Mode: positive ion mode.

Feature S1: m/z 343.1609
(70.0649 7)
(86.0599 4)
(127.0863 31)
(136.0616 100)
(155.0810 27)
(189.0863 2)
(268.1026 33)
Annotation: Low-mass fragments fit 127.0863 C6H11N2O+, 70.0649 C4H8N+. RT 0.6 min.

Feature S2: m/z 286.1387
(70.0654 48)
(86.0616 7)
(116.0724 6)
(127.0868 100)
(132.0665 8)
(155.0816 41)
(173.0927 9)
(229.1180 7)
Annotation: [M+H]+ of C12H19N3O5; probably Glycyl-prolyl-hydroxyproline, NCC(=O)N1CCCC1C(=O)N1CC(O)CC1C(=O)O or a near isomer. RT 0.6 min.
Structure candidates for C12H19N3O5 [M+H]+, most likely first: Glycyl-prolyl-hydroxyproline, NCC(=O)N1CCCC1C(=O)N1CC(O)CC1C(=O)O, p=0.78; Gly-Pro-Hyp, NCC(=O)N1CCCC1C(=O)N1CCC(O)C1C(=O)O, p=0.03; other, p=0.19
Peaks: m/z 70.0654 C4H8N+; m/z 127.0868 C6H11N2O+; m/z 155.0816 C7H11N2O2+; m/z 229.1180 C10H17N2O4+ loss of C2H3NO

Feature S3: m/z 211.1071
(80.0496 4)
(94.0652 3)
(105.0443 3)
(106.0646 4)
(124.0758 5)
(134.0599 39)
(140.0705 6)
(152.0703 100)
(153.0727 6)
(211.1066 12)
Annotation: [M+H]+ of C10H14N2O3; best candidate, uncertain: CC(=O)NCc1c(CO)cnc(C)c1O. RT 0.9 min.
Structure candidates for C10H14N2O3 [M+H]+, most likely first: CC(=O)NCc1c(CO)cnc(C)c1O, p=0.64; CC(=O)NCc1c(C)cc(C)n(O)c1=O, p=0.04; CC(=O)OCc1cnc(C)c(O)c1CN, p=0.04; other, p=0.28
Peaks: m/z 80.0496 C5H6N+; m/z 106.0646 C7H8N+; m/z 124.0758 C7H10NO+ loss of C3H5NO2; m/z 134.0599 C8H8NO+ loss of C2H7NO2; m/z 140.0705 C7H10NO2+ loss of C3H5NO; m/z 152.0703 C8H10NO2+ loss of C2H5NO; m/z 211.1066 C10H15N2O3+ precursor

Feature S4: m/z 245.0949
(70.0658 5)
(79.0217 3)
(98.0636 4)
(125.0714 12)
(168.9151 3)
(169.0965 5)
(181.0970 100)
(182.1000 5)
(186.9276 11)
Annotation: [M+H]+ of C10H16N2O3S; a weak lead is Cyclo(L-Pro-OMet), C[S+]([O-])CCC1NC(=O)C2CCCN2C1=O or something close to it. Class: Carboxylic acids and derivatives. RT 1.1 min.
Structure candidates for C10H16N2O3S [M+H]+, most likely first: Cyclo(L-Pro-OMet), C[S+]([O-])CCC1NC(=O)C2CCCN2C1=O, p=0.63; other, p=0.37
Peaks: m/z 169.0965 C8H13N2O2+ loss of C2H4OS; m/z 181.0970 C9H13N2O2+ loss of CH4OS

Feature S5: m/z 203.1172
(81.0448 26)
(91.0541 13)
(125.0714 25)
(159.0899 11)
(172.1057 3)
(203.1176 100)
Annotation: Tentative composition C12H15N2O+. The call may need more than this one scan. RT 3.1 min.
Peaks: m/z 81.0448 C4H5N2+; m/z 91.0541 C7H7+; m/z 203.1176 C12H15N2O+ precursor

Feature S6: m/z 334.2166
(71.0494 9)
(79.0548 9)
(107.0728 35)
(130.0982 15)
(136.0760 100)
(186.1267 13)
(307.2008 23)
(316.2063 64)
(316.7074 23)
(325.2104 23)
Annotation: Neutral losses: H2O to 316.2063. Formula candidates: C23H28NO+ (60% of fragment height). The first would be C23H27NO as [M+H]+. Assuming C23H28NO+: peaks explained: 316.2063 C23H26N+, 186.1267 C13H16N+, 136.0760 C8H10NO+, 79.0548 C6H7+, 71.0494 C4H7O+. RT 3.3 min.

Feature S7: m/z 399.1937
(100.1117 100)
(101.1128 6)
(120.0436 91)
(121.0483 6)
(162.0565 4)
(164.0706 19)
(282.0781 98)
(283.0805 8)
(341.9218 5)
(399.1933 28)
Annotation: Low-mass fragments fit 100.1117 C6H14N+. Formula candidates: C19H31N2O5S+ (67% of fragment height). RT 4.1 min.

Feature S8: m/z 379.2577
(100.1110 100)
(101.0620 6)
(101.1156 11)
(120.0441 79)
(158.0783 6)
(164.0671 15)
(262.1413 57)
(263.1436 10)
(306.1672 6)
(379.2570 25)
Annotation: Formula candidates: C21H35N2O4+ (63% of fragment height). The first would be C21H34N2O4 as [M+H]+. Assuming C21H35N2O4+: peaks explained: 306.1672 C17H24NO4+, 262.1413 C15H20NO3+, 120.0441 C7H6NO+, 100.1110 C6H14N+. RT 5.0 min.

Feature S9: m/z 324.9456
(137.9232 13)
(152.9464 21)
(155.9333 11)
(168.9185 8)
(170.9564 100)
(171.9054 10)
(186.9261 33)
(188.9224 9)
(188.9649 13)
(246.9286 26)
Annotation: Reads as inorganic or metal-containing ion. RT 5.0 min.

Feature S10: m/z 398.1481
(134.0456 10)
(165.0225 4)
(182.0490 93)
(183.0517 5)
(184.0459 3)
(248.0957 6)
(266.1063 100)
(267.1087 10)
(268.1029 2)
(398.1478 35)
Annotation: [M+H]+ of C16H23N5O5S; best candidate, uncertain: 2-Methylthioribosyl-trans-zeatin, CSc1nc(NCC=C(C)CO)c2ncn(C3OC(CO)C(O)C3O)c2n1. RT 5.2 min.
Structure candidates for C16H23N5O5S [M+H]+, most likely first: 2-Methylthioribosyl-trans-zeatin, CSc1nc(NCC=C(C)CO)c2ncn(C3OC(CO)C(O)C3O)c2n1, p=0.70; other, p=0.30
Peaks: m/z 134.0456 C5H4N5+; m/z 182.0490 C6H8N5S+; m/z 248.0957 C11H14N5S+; m/z 266.1063 C11H16N5OS+; m/z 398.1478 C16H24N5O5S+ precursor

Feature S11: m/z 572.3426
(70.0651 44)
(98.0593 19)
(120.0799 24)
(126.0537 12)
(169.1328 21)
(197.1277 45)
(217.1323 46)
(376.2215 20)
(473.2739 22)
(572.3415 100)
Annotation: [M+H]+ of C30H45N5O6; a weak lead is CC(C)CC(NC(=O)C(Cc1ccccc1)NC(=O)C1CCCN1C(=O)C1CCCN1C(=O)C(N)C(C)C)C(=O)O or something close to it. RT 6.0 min.
Structure candidates for C30H45N5O6 [M+H]+, most likely first: CC(C)CC(NC(=O)C(Cc1ccccc1)NC(=O)C1CCCN1C(=O)C1CCCN1C(=O)C(N)C(C)C)C(=O)O, p=0.62; other, p=0.38
Peaks: m/z 70.0651 C4H8N+; m/z 98.0593 C5H8NO+; m/z 120.0799 C8H10N+; m/z 126.0537 C6H8NO2+; m/z 169.1328 C9H17N2O+; m/z 197.1277 C10H17N2O2+; m/z 217.1323 C13H17N2O+; m/z 376.2215 C20H30N3O4+; m/z 473.2739 C25H37N4O5+ loss of C5H9NO; m/z 572.3415 C30H46N5O6+ precursor

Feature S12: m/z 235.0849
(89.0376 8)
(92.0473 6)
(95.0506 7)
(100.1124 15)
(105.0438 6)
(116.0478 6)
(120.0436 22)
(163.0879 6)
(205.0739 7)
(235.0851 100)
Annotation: Neutral losses: CH2O to 205.0739. Low-mass fragments fit 105.0438 C6H5N2+, 100.1124 C6H14N+, 89.0376 C7H5+. RT 7.2 min.

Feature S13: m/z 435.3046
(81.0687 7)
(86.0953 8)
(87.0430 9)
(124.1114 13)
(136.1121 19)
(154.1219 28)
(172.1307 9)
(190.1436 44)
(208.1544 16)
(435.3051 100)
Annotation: Formula candidates: C21H43N2O7+ (85% of fragment height). The first would be C21H42N2O7 as [M+H]+. Assuming C21H43N2O7+: assigned ions: 208.1544 C9H22NO4+, 190.1436 C9H20NO3+, 154.1219 C9H16NO+, 136.1121 C9H14N+, 124.1114 C8H14N+, 87.0430 C4H7O2+, 86.0953 C5H12N+, 81.0687 C6H9+. RT 7.2 min.

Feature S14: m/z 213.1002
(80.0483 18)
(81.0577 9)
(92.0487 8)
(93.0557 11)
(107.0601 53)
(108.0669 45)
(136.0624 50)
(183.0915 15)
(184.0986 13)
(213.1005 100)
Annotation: [M+H]+ of C13H12N2O, probably N-(4-anilinophenyl)formamide, O=CNc1ccc(Nc2ccccc2)cc1. RT 7.3 min.
Structure candidates for C13H12N2O [M+H]+, most likely first: N-(4-anilinophenyl)formamide, O=CNc1ccc(Nc2ccccc2)cc1, p=0.74; other, p=0.26
Peaks: m/z 80.0483 C5H6N+; m/z 92.0487 C6H6N+; m/z 107.0601 C6H7N2+; m/z 108.0669 C6H8N2+•; m/z 136.0624 C7H8N2O+•; m/z 183.0915 C12H11N2+ loss of CH2O; m/z 184.0986 C12H12N2+•; m/z 213.1005 C13H13N2O+ precursor

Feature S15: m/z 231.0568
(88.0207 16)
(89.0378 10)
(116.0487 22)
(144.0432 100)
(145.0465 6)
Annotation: [M+H]+ of C12H10N2OS; best candidate, uncertain: 3-(4,5-dihydro-1,3-thiazole-2-carbonyl)-1H-indole, O=C(C1=NCCS1)c1c[nH]c2ccccc12. RT 7.5 min.
Structure candidates for C12H10N2OS [M+H]+, most likely first: 3-(4,5-dihydro-1,3-thiazole-2-carbonyl)-1H-indole, O=C(C1=NCCS1)c1c[nH]c2ccccc12, p=0.56; other, p=0.44
Peaks: m/z 88.0207 C3H6NS+; m/z 89.0378 C7H5+; m/z 116.0487 C8H6N+; m/z 144.0432 C9H6NO+ loss of C3H5NS

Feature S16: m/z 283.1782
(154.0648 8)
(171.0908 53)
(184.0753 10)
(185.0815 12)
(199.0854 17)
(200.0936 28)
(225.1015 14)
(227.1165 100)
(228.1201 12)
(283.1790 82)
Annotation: C18H23N2O+; most likely C18H22N2O as [M+H]+. No structure assigned. RT 7.8 min.
Peaks: m/z 154.0648 C11H8N+; m/z 171.0908 C11H11N2+; m/z 184.0753 C12H10NO+ loss of C6H13N; m/z 199.0854 C12H11N2O+ loss of C6H12; m/z 200.0936 C12H12N2O+•; m/z 225.1015 C14H13N2O+ loss of C4H10; m/z 227.1165 C14H15N2O+ loss of C4H8; m/z 283.1790 C18H23N2O+ precursor

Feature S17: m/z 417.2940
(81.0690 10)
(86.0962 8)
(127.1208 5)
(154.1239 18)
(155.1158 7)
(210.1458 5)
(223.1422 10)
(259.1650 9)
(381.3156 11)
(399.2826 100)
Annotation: Tentative composition C21H41N2O6+. This ion alone may not settle the call. RT 7.8 min.
Peaks: m/z 81.0690 C6H9+; m/z 86.0962 C5H12N+; m/z 223.1422 C12H19N2O2+; m/z 259.1650 C12H23N2O4+; m/z 399.2826 C21H39N2O5+ loss of H2O

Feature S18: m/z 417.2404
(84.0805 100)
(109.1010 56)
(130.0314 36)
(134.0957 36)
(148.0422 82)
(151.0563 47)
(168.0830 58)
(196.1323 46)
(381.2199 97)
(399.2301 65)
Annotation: Neutral losses: H2O to 399.2301, 2 H2O to 381.2199. Low-mass fragments fit 134.0957 C9H12N+, 109.1010 C8H13+, 84.0805 C5H10N+. Formula candidates: C20H37N2O5S+ (97% of fragment height). RT 7.9 min.

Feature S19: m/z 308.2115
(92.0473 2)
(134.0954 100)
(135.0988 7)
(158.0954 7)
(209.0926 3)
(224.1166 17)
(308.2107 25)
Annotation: Formula candidates: C20H26N3+ (72% of fragment height). Assuming C20H26N3+: assigned ions: 224.1166 C14H14N3+, 158.0954 C11H12N+, 134.0954 C9H12N+. RT 7.9 min.

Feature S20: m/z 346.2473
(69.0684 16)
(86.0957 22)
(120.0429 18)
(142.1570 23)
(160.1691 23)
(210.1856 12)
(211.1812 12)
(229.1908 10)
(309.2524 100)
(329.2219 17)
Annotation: Neutral losses: NH3 to 329.2219. Low-mass fragments fit 160.1691 C9H22NO+, 86.0957 C5H12N+. RT 8.0 min.

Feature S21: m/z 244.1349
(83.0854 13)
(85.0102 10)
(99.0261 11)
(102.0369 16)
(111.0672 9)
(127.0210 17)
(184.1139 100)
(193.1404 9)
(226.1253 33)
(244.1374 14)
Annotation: Tentative composition C12H22NO2S+. RT 8.0 min.
Peaks: m/z 83.0854 C6H11+; m/z 85.0102 C4H5S+; m/z 99.0261 C5H7S+; m/z 102.0369 C4H8NS+; m/z 127.0210 C6H7OS+; m/z 184.1139 C10H18NS+ loss of C2H4O2; m/z 226.1253 C12H20NOS+ loss of H2O; m/z 244.1374 C12H22NO2S+ precursor

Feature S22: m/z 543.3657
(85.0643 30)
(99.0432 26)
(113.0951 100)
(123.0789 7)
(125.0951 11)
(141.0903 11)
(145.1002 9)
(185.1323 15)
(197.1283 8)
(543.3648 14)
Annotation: Low-mass fragments fit 145.1002 C11H13+. RT 8.1 min.

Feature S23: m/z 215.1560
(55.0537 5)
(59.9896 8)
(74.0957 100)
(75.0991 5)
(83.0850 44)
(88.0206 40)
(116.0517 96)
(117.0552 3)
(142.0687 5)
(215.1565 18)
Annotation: [M+H]+ of C11H22N2S, probably 3-cyclohexyl-1,1-diethylthiourea, CCN(CC)C(=S)NC1CCCCC1. RT 8.4 min.
Structure candidates for C11H22N2S [M+H]+, most likely first: 3-cyclohexyl-1,1-diethylthiourea, CCN(CC)C(=S)NC1CCCCC1, p=0.76; other, p=0.24
Peaks: m/z 55.0537 C4H7+; m/z 59.9896 CH2NS+; m/z 74.0957 C4H12N+; m/z 83.0850 C6H11+; m/z 88.0206 C3H6NS+; m/z 116.0517 C5H10NS+ loss of C6H13N; m/z 142.0687 C7H12NS+ loss of C4H11N; m/z 215.1565 C11H23N2S+ precursor

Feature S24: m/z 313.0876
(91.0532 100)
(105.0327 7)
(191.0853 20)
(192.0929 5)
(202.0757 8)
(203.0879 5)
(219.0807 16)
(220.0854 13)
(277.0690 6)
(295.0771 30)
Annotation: C18H17O3S+; most likely C18H16O3S as [M+H]+. No structure assigned. RT 8.6 min.
Peaks: m/z 91.0532 C7H7+; m/z 105.0327 C7H5O+; m/z 191.0853 C15H11+; m/z 219.0807 C16H11O+ loss of C2H6O2S; m/z 295.0771 C18H15O2S+ loss of H2O

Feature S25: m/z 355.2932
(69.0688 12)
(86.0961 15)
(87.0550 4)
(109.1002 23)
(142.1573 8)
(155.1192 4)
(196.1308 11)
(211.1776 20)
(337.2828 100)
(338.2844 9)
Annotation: C20H39N2O3+; most likely C20H38N2O3 as [M+H]+. No structure assigned. RT 8.7 min.
Peaks: m/z 69.0688 C5H9+; m/z 86.0961 C5H12N+; m/z 109.1002 C8H13+; m/z 337.2828 C20H37N2O2+ loss of H2O

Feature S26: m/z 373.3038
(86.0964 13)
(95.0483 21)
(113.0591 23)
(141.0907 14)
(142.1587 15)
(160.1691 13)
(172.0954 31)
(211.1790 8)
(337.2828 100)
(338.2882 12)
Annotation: C20H41N2O4+; most likely C20H40N2O4 as [M+H]+. No structure assigned. A better scan would help confirm this. RT 8.7 min.
Structure candidates for C20H40N2O4 [M+H]+, most likely first: CC(C)CCCCC(=O)NC(CO)C(=O)NC(CC(C)C)C(O)C(C)C (in silico), p=0.12; other, p=0.88
Peaks: m/z 86.0964 C5H12N+; m/z 95.0483 C6H7O+; m/z 113.0591 C6H9O2+; m/z 141.0907 C8H13O2+; m/z 142.1587 C9H20N+; m/z 160.1691 C9H22NO+; m/z 172.0954 C8H14NO3+; m/z 211.1790 C12H23N2O+; m/z 337.2828 C20H37N2O2+ loss of 2 H2O

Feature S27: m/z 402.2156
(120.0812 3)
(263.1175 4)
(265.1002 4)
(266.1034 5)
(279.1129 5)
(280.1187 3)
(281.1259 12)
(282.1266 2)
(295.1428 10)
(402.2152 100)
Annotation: Tentative composition C25H28N3O2+. RT 8.7 min.
Structure candidates for C25H27N3O2 [M+H]+, most likely first: CNc1ccccc1C1(c2ccccc2N(C)C)OC(=O)c2cc(N(C)C)ccc21, p=0.11; CNc1ccccc1C1(c2ccccc2N(C)C)OC(=O)c2ccc(N(C)C)cc21, p=0.09; CNc1ccc(C2(c3ccc(N(C)C)cc3)OC(=O)c3cc(N(C)C)ccc32)cc1 (in silico), p=0.04; other, p=0.76
Peaks: m/z 120.0812 C8H10N+; m/z 263.1175 C17H15N2O+; m/z 266.1034 C16H14N2O2+•; m/z 279.1129 C17H15N2O2+; m/z 280.1187 C17H16N2O2+•; m/z 281.1259 C17H17N2O2+; m/z 295.1428 C18H19N2O2+; m/z 402.2152 C25H28N3O2+ precursor

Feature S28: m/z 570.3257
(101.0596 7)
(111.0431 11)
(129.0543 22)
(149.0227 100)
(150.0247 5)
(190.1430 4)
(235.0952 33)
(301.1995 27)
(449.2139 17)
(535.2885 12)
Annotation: Neutral losses: H2O + NH3 to 535.2885. Low-mass fragments fit 129.0543 C6H9O3+, 101.0596 C5H9O2+. RT 9.1 min.

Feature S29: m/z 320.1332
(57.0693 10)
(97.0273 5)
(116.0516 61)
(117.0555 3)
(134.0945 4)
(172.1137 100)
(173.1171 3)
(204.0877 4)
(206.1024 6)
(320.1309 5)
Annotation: Formula candidates: C14H26NO3S2+ (89% of fragment height). The first would be C14H25NO3S2 as [M+H]+. Assuming C14H26NO3S2+: main product ions: 206.1024 C9H20NS2+, 172.1137 C9H18NS+, 116.0516 C5H10NS+, 97.0273 C5H5O2+, 57.0693 C4H9+. RT 9.2 min.

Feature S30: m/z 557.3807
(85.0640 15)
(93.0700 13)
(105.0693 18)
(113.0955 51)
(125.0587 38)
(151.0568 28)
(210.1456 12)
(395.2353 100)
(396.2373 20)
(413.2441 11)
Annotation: Tentative composition C34H53O6+. Much of the strong signal is not assigned to this ion. RT 9.3 min.

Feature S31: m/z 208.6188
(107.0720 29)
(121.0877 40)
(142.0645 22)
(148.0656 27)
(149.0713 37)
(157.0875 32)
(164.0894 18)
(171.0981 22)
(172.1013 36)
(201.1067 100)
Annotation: No annotation. RT 9.4 min.

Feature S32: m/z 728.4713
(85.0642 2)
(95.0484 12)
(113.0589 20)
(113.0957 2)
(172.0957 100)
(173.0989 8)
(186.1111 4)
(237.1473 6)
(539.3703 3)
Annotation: Formula candidates: C37H71NNaO9S+ (100% of fragment height); C42H66NO9+ (92% of fragment height); C39H70NO9S+ (95% of fragment height). RT 9.4 min.

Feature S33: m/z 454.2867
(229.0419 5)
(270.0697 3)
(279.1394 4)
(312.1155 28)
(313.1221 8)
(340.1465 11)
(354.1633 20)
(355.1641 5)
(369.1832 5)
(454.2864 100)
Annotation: Formula candidates: C27H40N3OS+ (78% of fragment height). RT 9.4 min.

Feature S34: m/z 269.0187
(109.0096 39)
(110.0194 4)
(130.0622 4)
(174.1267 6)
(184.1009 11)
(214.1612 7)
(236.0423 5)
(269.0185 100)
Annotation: Tentative composition C14H9N2S2+. RT 9.5 min.
Structure candidates for C14H8N2S2 [M+H]+, most likely first: 2-(1,3-benzothiazol-2-yl)-1,3-benzothiazole, c1ccc2sc(-c3nc4ccccc4s3)nc2c1, p=0.27; other, p=0.73
Peaks: m/z 109.0096 C6H5S+; m/z 269.0185 C14H9N2S2+ precursor

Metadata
Species: Streptomyces sp. BRA-346
MS platform: ESI-qQTOF Impact II
Preparation in this study: Ethyl acetate extraction of 7-day cultures in A1 medium, resuspended in DMSO; BEH C18 UPLC, Bruker Impact II qTOF, positive mode, data-dependent MS/MS.
Sample metadata: method: positive mode UPLC-MS/MS; extract: ethyl acetate crude extract; treatment: no elicitor
Title: Streptomyces sp. BRA-346 ChemicalElicitation Sup
MassIVE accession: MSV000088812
